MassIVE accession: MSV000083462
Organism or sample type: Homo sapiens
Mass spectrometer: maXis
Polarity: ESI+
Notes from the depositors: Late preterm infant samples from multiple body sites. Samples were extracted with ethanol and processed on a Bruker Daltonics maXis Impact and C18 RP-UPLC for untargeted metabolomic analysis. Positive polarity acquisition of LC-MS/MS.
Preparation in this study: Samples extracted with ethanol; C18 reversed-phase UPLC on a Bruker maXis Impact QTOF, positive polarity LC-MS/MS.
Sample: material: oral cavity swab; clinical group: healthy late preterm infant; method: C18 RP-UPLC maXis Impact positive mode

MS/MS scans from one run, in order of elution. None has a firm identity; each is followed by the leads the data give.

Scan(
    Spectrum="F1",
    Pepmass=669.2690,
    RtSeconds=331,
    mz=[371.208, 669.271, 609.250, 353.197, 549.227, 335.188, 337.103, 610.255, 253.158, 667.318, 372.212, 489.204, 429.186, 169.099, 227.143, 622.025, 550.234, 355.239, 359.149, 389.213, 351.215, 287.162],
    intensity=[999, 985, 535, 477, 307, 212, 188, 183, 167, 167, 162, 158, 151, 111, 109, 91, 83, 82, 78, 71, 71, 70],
    annotation=["", "C30H46NaO15+ (precursor)", "C28H42NaO13+ (C2H4O2 lost)", "", "C26H38NaO11+ (C4H8O4 lost)", "C19H27O5+", "", "", "", "", "", "C22H33O12+ (C8H13NaO3 lost)", "C22H30NaO7+", "", "", "", "", "", "", "C17H34NaO8+", "", ""]
)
Best ion formula, uncertain: C30H46NaO15+. A better scan would help confirm this. (p = 0.70)

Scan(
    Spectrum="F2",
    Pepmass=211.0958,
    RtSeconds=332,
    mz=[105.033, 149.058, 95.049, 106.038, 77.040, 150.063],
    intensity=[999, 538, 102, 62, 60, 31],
    annotation=["C7H5O+ benzoyl", "", "C6H7O+ (C5H8O3 lost)", "", "C6H5+ phenyl", ""]
)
Likely 2-(2-Hydroxyethoxy)ethyl benzoate, O=C(OCCOCCO)c1ccccc1 (C11H14O4, [M+H]+). (p = 0.75).
Ranked candidates for C11H14O4 [M+H]+: 2-(2-Hydroxyethoxy)ethyl benzoate, O=C(OCCOCCO)c1ccccc1: 0.75; none of these: 0.25

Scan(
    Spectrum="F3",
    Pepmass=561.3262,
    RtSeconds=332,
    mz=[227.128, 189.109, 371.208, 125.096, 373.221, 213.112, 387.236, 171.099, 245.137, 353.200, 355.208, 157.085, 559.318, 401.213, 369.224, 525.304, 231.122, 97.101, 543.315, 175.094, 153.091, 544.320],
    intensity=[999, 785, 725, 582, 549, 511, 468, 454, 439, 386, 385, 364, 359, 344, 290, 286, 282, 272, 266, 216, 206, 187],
    annotation=["C12H19O4+", "", "C19H31O7+ (C9H18O4 lost)", "C8H13O+", "C19H33O7+ (C9H16O4 lost)", "C11H17O4+", "C20H35O7+ (C8H14O4 lost)", "", "C12H21O5+", "C19H29O6+", "", "C8H13O3+", "", "", "C20H33O6+ (C8H16O5 lost)", "C28H45O9+ (2 H2O lost)", "C11H19O5+", "C7H13+", "C28H47O10+ (H2O lost)", "", "C9H13O2+", ""]
)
Best ion formula, uncertain: C28H49O11+.

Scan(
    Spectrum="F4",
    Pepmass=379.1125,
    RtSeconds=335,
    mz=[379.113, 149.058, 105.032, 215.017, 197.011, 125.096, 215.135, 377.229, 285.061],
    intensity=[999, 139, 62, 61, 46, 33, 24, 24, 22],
    annotation=["C20H20NaO6+ (precursor)", "C7H10NaO2+", "", "", "C8H5O6+ (C12H15Na lost)", "C8H13O+", "", "", ""]
)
Best ion formula, uncertain: C20H20NaO6+. A better scan would help confirm this. (p = 0.69)

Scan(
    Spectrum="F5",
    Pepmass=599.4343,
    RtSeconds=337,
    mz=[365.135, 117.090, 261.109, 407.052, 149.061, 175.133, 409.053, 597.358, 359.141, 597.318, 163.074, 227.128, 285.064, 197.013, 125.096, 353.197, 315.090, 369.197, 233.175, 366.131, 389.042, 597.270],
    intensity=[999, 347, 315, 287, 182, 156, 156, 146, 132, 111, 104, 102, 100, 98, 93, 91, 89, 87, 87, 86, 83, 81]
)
Best ion formula, uncertain: C30H63O11+. A better scan would help confirm this. Some main peaks are unassigned, so the spectrum may be mixed.

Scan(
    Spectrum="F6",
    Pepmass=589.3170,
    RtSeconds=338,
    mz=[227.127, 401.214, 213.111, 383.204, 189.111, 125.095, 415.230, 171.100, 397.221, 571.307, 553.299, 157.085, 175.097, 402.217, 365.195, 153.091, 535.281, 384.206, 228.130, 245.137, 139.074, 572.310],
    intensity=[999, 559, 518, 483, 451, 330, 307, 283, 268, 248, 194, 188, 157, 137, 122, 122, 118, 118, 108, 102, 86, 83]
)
Ranked ion formulas (unconfirmed): C34H46NaO7+ 0.24. Precursor loses H2O to 571.307, 2 H2O to 553.299, 3 H2O to 535.281.

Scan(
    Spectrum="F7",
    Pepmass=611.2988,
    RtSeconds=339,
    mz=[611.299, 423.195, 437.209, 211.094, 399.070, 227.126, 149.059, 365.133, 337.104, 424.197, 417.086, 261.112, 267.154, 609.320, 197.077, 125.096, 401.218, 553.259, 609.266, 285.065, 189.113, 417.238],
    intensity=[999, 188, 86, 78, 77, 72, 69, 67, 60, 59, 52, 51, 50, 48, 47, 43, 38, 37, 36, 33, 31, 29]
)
Best ion formula, uncertain: C29H48NaO12+. A better scan would help confirm this.

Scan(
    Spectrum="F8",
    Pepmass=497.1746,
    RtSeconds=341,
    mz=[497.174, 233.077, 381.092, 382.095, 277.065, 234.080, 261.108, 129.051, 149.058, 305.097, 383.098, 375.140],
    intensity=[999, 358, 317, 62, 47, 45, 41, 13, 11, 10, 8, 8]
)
Ion formula C25H30NaO9+; adduct and structure open. A better scan would help confirm this.

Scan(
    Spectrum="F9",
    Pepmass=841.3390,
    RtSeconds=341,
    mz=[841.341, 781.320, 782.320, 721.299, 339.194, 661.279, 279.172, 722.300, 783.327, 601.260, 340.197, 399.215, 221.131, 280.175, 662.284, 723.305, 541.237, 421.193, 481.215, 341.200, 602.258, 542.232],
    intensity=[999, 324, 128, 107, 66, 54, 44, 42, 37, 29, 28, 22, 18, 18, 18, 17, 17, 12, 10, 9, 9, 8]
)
Precursor loses C2H4O2 to 781.320, C6H12O6 to 661.279.

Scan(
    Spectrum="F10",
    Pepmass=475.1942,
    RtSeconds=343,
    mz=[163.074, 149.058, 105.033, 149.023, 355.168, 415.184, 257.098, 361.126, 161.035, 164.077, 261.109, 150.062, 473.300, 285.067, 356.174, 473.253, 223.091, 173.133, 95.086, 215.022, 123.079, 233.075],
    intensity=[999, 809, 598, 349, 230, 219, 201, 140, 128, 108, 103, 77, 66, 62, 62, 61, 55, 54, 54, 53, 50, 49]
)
Best ion formula, uncertain: C25H31O9+. This ion alone may not settle the call.

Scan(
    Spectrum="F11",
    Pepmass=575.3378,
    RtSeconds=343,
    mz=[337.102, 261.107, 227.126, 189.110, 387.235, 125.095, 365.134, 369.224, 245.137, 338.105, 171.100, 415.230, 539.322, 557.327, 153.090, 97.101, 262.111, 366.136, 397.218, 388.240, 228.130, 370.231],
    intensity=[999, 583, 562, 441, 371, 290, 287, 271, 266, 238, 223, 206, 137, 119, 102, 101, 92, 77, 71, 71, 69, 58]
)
Best ion formula, uncertain: C29H51O11+.

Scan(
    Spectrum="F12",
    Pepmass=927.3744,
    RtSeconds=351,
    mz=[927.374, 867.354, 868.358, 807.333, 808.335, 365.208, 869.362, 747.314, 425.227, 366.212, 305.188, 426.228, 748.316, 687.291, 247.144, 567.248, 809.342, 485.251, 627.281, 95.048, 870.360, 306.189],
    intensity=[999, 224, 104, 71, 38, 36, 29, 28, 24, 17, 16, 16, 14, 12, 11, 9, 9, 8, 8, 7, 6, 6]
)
Precursor loses C2H4O2 to 867.354, C6H12O6 to 747.314.

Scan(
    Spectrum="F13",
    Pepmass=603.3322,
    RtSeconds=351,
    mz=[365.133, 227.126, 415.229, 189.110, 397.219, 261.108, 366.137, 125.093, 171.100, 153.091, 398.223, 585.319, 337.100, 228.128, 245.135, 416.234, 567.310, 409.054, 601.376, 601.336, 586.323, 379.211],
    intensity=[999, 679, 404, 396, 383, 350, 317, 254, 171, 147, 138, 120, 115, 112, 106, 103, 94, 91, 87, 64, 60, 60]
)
Best ion formula, uncertain: C30H49O12+. The selected precursor is its M+2 isotope peak.

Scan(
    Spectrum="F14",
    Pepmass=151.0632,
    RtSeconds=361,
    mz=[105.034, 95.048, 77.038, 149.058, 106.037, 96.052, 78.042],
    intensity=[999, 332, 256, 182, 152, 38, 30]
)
C6H7N4O+; most likely C6H6N4O as [M+H]+. No structure assigned. A better scan would help confirm this. (p = 0.82)

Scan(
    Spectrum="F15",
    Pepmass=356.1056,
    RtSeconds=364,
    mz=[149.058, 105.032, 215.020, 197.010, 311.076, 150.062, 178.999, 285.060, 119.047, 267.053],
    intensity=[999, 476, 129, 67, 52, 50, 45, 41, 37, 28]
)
Ranked ion formulas (unconfirmed): C12H19N3NaO8+ 0.10.

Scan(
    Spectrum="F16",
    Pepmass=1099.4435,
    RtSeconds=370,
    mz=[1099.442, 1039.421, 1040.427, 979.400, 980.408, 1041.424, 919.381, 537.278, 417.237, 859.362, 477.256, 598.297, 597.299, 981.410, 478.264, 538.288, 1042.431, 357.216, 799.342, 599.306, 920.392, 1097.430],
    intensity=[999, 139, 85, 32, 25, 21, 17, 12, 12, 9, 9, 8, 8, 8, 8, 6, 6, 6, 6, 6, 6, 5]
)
Precursor loses C2H4O2 to 1039.421, C6H12O6 to 919.381.

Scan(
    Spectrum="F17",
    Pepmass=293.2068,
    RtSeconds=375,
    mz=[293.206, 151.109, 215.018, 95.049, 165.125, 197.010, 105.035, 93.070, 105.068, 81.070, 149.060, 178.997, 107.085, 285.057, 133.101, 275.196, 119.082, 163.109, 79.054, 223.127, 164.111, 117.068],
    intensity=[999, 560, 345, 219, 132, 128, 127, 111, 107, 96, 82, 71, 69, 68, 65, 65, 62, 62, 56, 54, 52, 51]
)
Precursor loses H2O to 275.196.

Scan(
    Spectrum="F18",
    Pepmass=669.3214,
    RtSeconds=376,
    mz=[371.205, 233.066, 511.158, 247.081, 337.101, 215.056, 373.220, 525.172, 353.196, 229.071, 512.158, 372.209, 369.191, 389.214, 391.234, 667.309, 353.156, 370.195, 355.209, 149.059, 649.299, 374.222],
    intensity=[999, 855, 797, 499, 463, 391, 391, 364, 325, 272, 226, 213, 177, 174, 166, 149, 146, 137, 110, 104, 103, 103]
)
Ranked ion formulas (unconfirmed): C37H50O9P+ 0.30.

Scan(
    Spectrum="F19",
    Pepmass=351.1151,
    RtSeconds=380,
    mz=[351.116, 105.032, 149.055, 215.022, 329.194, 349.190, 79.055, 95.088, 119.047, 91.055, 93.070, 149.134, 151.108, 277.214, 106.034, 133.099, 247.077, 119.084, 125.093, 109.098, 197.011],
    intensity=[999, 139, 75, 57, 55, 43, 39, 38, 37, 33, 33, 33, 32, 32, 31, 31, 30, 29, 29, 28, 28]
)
Small ions: 149.134 C11H17+, 95.088 C7H11+, 79.055 C6H7+.

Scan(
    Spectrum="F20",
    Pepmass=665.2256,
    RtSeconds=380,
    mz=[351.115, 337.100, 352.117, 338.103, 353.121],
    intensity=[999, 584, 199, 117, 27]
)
Ranked ion formulas (unconfirmed): C35H37O13+ 0.16.

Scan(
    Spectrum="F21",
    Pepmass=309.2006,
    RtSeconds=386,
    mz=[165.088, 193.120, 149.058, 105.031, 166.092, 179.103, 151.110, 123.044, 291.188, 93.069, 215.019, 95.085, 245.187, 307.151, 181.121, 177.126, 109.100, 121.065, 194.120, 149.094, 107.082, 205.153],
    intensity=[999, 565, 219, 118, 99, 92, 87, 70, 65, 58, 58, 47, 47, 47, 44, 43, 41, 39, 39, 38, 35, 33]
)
Ranked ion formulas (unconfirmed): C13H29N2O6+ 0.42.

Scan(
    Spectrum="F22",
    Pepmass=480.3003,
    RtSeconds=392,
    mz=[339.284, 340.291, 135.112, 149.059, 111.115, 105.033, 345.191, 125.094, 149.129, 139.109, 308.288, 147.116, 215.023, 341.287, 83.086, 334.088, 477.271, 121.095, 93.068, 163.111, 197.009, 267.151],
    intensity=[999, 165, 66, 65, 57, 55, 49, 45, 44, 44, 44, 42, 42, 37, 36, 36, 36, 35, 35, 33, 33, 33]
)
Precursor loses C2H8NO4P to 339.284. Small ions: 135.112 C5H15N2O2+.
